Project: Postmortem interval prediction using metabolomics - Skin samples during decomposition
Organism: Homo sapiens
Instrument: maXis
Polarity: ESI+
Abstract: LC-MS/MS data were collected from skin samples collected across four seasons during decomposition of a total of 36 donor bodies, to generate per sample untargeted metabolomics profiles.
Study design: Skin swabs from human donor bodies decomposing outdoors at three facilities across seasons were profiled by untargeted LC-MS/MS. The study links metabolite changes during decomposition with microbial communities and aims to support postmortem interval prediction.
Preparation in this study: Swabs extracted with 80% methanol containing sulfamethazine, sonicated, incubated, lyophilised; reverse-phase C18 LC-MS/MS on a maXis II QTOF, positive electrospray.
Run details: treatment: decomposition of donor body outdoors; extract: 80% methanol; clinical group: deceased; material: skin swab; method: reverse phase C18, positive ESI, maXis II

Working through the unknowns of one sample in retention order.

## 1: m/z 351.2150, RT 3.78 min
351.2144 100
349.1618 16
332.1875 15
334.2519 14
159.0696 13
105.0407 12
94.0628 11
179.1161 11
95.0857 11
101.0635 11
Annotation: Ion formula probably C18H32NaO5+. A better scan would help confirm this.

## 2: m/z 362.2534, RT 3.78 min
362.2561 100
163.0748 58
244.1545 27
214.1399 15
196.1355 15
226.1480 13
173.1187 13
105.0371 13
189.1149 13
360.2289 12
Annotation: No confident formula. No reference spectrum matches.

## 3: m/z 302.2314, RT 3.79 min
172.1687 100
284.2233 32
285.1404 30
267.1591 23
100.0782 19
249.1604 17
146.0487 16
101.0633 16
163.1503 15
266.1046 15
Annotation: Ion formula probably C16H32NO4+. Some main peaks are unassigned, so the spectrum may be mixed.

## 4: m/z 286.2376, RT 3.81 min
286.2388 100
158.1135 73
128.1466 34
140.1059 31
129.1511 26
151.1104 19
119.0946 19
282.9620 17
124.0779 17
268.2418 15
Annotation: Ion formula probably C16H32NO3+. A better scan would help confirm this.

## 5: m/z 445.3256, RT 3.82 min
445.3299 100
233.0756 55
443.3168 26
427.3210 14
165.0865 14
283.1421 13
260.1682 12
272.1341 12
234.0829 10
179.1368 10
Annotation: No confident formula. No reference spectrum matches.

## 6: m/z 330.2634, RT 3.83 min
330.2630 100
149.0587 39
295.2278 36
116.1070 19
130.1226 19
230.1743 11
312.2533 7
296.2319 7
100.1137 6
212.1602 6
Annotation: Ion formula probably C18H36NO4+. A better scan would help confirm this. Estimated probability 0.78.
Peak formulas, by exact mass: 100.1137 C6H14N+; 116.1070 C6H14NO+; 130.1226 C7H16NO+; 149.0587 C9H9O2+; 230.1743 C12H24NO3+; 295.2278 C18H31O3+; 312.2533 C18H34NO3+; 330.2630 C18H36NO4+ (precursor)

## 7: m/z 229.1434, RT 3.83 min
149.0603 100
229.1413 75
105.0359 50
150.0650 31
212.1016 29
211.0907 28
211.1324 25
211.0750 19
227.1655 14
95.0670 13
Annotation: Ion formula probably C12H21O4+. A better scan would help confirm this. Some main peaks are unassigned, so the spectrum may be mixed.

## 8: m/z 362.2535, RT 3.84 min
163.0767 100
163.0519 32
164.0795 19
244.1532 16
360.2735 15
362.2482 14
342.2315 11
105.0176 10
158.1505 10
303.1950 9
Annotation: By mass alone: 105.0176 C3H5O4+. No confident formula. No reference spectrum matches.
